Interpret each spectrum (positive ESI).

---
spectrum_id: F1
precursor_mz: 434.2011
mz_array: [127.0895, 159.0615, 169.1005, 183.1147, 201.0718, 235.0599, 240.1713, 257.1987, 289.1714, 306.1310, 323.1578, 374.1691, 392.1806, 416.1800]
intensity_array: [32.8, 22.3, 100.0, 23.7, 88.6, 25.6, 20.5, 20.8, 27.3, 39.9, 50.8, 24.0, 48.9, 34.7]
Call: No annotation. Observed at 0.7 min.

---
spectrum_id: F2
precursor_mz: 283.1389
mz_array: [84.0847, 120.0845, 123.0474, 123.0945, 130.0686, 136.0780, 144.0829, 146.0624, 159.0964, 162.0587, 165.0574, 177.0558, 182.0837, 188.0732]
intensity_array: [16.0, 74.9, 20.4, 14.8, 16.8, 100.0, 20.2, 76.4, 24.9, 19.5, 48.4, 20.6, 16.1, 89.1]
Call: Unassigned. Observed at 0.8 min.

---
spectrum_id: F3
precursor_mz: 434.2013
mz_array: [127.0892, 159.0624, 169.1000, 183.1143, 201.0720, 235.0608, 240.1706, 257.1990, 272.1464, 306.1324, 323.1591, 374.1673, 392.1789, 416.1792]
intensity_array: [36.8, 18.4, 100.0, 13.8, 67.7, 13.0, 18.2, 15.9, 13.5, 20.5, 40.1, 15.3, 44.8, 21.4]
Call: Precursor loses C6H10O5 to 272.1464. Observed at 0.9 min.

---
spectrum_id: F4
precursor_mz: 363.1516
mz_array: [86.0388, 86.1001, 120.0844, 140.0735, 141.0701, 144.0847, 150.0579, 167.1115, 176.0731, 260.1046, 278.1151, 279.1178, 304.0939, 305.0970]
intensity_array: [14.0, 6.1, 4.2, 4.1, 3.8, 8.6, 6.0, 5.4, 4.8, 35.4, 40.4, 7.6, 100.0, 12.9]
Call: Candidate ion formulas, none certain: C15H28N2O4PS+ 0.09. Observed at 2.2 min.

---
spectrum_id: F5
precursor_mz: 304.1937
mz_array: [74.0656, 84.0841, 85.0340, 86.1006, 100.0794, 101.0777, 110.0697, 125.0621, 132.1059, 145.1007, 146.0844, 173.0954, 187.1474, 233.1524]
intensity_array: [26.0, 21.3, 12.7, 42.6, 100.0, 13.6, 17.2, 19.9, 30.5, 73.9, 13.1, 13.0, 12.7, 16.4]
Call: No annotation. Observed at 2.4 min.

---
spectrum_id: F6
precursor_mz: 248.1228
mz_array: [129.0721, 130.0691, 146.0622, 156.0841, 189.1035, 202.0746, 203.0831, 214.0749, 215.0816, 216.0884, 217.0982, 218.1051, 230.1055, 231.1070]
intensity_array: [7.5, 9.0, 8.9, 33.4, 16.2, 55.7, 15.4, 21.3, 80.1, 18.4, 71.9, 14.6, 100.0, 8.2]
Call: Reads as metal adduct ion. (p = 0.51). Observed at 2.5 min.

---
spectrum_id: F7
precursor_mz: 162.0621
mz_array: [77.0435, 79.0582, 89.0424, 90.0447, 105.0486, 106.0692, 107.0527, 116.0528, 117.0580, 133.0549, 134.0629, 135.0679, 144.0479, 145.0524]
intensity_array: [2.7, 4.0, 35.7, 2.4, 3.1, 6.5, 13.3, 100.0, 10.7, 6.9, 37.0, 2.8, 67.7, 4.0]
assignment: [null, null, "C4H9S+ loss of C2H3NO2", null, null, "C4H12NS+ loss of C2O2", "C4H11OS+ loss of C2HNO", "C5H10NS+ loss of CH2O2", null, null, "C5H12NOS+ loss of CO", null, "C6H10NOS+ loss of H2O", null]
Call: Likely formula C6H11NO2S ([M+H]+, ion C6H12NO2S+). (p = 0.83). Observed at 2.6 min.

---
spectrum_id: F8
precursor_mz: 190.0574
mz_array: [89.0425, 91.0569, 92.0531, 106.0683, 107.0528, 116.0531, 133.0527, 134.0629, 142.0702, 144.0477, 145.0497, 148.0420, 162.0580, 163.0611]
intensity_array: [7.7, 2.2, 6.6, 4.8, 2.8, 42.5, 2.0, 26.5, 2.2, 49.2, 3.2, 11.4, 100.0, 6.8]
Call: Reads as aluminium adduct ion (AlC10H11O2+). (p = 0.58). Observed at 2.6 min.

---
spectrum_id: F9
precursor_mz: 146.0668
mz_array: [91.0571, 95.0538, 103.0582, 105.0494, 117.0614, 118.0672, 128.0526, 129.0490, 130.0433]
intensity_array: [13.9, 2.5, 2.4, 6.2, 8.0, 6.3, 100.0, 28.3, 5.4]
assignment: ["C4H11S+ loss of C2HNO", null, null, null, null, null, "C6H10NS+ loss of H2O", null, null]
Call: Likely formula C6H11NOS ([M+H]+, ion C6H12NOS+). (p = 0.88). Observed at 3.0 min.

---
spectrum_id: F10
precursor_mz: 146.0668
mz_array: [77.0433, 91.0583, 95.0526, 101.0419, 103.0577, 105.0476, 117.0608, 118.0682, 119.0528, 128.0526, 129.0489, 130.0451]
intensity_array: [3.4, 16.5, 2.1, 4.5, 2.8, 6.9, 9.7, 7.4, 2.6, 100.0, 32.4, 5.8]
assignment: [null, "C4H11S+ loss of C2HNO", null, "C5H9S+ loss of CH3NO", null, null, null, "C5H12NS+ loss of CO", null, "C6H10NS+ loss of H2O", null, null]
Call: Likely formula C6H11NOS ([M+H]+, ion C6H12NOS+). (p = 0.88). Observed at 3.1 min.

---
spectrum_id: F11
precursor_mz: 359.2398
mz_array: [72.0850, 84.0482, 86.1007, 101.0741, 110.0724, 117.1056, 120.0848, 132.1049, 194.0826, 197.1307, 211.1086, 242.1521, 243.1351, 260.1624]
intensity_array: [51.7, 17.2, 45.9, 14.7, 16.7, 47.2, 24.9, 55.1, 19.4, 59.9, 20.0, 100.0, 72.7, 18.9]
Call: No annotation. Observed at 3.1 min.

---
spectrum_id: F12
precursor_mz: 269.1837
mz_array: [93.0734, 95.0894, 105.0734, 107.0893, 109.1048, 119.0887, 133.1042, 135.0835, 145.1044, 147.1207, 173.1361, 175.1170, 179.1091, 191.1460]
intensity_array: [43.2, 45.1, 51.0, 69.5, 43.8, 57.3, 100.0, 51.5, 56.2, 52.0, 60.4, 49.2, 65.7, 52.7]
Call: No annotation. Observed at 3.1 min.

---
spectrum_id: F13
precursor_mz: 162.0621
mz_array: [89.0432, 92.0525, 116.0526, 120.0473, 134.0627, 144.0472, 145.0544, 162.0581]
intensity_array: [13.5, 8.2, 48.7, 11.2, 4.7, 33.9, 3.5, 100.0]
assignment: ["C4H9S+ loss of C2H3NO2", "C3H10NS+ loss of C3H2O2", "C5H10NS+ loss of CH2O2", "C4H10NOS+ loss of C2H2O", null, "C6H10NOS+ loss of H2O", null, "C6H12NO2S+ (precursor)"]
Call: Likely formula C6H11NO2S ([M+H]+, ion C6H12NO2S+). (p = 0.85). Observed at 3.2 min.

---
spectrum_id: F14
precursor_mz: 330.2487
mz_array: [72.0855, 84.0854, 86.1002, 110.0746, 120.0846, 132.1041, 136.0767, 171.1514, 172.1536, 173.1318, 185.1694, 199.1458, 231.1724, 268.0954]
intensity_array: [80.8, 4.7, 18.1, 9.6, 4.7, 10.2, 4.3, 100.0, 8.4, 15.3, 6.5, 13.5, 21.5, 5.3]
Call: Small ions: 132.1041 C6H14NO2+. Observed at 3.2 min.

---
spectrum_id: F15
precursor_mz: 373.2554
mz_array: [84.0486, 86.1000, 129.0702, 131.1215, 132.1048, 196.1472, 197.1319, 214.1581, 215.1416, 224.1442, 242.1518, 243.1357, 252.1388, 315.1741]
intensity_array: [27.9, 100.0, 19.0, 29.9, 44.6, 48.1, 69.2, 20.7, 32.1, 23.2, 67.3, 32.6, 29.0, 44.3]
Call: Not annotated. Observed at 3.4 min.

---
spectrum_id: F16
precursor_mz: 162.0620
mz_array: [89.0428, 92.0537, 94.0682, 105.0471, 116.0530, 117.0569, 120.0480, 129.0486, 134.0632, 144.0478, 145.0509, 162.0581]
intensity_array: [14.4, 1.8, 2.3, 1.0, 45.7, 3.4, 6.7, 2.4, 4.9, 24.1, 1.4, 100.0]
assignment: ["C4H9S+ loss of C2H3NO2", "C3H10NS+ loss of C3H2O2", null, null, "C5H10NS+ loss of CH2O2", null, "C4H10NOS+ loss of C2H2O", null, "C5H12NOS+ loss of CO", "C6H10NOS+ loss of H2O", null, "C6H12NO2S+ (precursor)"]
Call: Likely formula C6H11NO2S ([M+H]+, ion C6H12NO2S+). (p = 0.85). Observed at 3.4 min.

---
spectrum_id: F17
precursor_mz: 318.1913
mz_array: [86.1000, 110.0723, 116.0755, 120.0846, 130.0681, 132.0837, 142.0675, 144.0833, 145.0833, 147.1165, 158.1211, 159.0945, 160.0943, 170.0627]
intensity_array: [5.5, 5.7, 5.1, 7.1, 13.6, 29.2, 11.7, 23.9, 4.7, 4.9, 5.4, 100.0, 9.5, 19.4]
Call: Tentative composition C15H28NO6+. This spectrum alone may not be enough to confirm it. Some main peaks are unassigned, so the spectrum may be mixed. Observed at 3.6 min.

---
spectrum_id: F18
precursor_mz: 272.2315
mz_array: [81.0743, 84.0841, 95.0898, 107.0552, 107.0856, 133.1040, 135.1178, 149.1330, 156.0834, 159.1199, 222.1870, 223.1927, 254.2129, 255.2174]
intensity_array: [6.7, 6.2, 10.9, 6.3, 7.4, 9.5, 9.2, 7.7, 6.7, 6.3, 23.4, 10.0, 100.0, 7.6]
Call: No confident match or formula. Observed at 3.9 min.

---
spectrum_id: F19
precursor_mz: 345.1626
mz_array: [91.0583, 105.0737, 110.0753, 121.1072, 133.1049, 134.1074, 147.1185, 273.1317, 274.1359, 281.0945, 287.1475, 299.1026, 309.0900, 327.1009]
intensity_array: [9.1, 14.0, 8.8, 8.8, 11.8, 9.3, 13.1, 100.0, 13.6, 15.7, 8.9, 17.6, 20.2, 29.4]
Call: Small ions: 147.1185 C11H15+. Observed at 3.9 min.

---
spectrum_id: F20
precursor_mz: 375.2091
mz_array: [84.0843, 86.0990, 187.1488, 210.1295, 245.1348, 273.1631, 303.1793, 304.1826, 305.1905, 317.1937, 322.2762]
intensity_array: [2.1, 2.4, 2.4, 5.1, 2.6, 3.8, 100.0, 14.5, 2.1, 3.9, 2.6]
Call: Candidate ion formulas, none certain: C21H28FN2O3+ 0.08. Observed at 3.9 min.

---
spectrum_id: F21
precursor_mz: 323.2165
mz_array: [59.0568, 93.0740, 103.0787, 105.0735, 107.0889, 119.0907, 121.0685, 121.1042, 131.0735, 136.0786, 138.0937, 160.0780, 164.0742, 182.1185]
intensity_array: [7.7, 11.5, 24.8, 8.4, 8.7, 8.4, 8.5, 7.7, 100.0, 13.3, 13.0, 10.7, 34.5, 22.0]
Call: Small ions: 138.0937 C8H12NO+. Observed at 4.0 min.

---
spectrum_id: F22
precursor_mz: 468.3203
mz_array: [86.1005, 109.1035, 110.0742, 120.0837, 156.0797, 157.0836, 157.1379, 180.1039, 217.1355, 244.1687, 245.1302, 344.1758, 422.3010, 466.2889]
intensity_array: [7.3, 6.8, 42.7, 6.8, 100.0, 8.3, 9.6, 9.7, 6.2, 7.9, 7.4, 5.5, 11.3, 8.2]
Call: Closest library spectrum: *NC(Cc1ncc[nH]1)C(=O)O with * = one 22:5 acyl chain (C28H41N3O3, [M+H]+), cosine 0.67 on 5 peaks; too weak to name it. Observed at 4.3 min.

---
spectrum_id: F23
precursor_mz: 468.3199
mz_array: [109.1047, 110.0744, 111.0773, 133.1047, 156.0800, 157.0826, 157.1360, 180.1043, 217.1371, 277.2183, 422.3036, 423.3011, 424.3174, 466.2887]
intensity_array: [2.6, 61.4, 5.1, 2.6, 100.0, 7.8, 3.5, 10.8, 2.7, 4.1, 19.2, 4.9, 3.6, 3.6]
assignment: [null, null, null, null, null, null, null, "C10H14NO2+", null, "C18H29O2+", null, "C27H39N2O2+ loss of CH3NO", null, null]
Call: Tentative composition C28H42N3O3+. This scan alone may not settle the call. (p = 0.50). Observed at 4.3 min.
Ranked candidates for C28H41N3O3 [M+H]+: CCC=CCC=CCC=CCC=CCC=CCCCCCC(=O)NC(Cc1ncc[nH]1)C(=O)O 13%; something else 87%

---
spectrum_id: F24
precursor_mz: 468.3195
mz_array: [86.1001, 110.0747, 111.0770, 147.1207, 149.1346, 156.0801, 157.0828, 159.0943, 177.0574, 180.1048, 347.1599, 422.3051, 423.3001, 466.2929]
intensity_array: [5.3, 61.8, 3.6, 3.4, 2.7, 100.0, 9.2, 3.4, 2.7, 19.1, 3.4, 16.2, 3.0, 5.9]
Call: [M+H]+ of C28H41N3O3; a weak lead is CCC=CCC=CCC=CCC=CCC=CCCCCCC(=O)NC(Cc1ncc[nH]1)C(=O)O or something close to it. This scan alone may not settle the call. (p = 0.59). Observed at 4.3 min.
Ranked candidates for C28H41N3O3 [M+H]+: CCC=CCC=CCC=CCC=CCC=CCCCCCC(=O)NC(Cc1ncc[nH]1)C(=O)O 18%; something else 82%

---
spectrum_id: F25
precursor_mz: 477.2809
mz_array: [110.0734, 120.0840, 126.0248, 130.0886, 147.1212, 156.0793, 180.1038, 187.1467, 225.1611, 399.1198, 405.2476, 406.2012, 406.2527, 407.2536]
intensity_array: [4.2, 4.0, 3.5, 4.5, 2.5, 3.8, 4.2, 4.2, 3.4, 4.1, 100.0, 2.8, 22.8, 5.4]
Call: Candidate ion formulas, none certain: C26H41N2O4S+ 0.12. Observed at 4.4 min.

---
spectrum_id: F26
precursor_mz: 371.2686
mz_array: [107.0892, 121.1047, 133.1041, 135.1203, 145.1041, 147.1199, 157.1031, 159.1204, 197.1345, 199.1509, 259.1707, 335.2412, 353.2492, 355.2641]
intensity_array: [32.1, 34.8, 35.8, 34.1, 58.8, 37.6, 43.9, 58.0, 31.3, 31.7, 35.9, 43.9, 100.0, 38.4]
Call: Small ions: 157.1031 C12H13+. Observed at 4.7 min.

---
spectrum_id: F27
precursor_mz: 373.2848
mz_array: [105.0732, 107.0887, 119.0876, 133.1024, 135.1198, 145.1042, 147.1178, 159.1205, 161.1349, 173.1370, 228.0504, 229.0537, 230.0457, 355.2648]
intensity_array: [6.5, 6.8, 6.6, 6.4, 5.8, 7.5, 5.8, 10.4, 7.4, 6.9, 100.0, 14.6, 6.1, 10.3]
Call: Small ions: 147.1178 C11H15+, 133.1024 C10H13+. Observed at 5.0 min.

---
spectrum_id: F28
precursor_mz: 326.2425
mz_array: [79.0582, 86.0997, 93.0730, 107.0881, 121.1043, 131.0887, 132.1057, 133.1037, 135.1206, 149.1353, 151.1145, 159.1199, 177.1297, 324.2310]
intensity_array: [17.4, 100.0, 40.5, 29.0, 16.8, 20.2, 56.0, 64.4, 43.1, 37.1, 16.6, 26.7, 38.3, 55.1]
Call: Unassigned. Observed at 5.0 min.

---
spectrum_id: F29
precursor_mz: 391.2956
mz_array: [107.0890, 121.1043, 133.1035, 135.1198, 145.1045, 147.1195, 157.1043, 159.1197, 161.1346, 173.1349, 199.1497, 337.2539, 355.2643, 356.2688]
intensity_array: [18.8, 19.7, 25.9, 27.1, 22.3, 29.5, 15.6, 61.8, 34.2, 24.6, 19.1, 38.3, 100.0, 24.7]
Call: Unassigned. Observed at 5.0 min.

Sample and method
Sample origin: Mus musculus
Acquired on: impact
Method: LC-MS C18 positive ESI, maXis Impact
Material: feces
Health: healthy
Latitude and longitude as deposited: 32.84 N, 117.26 W
Infection phase: post
Time: day 14 post-infection
Treatment: uninfected control
Extract: 50% methanol
Accession: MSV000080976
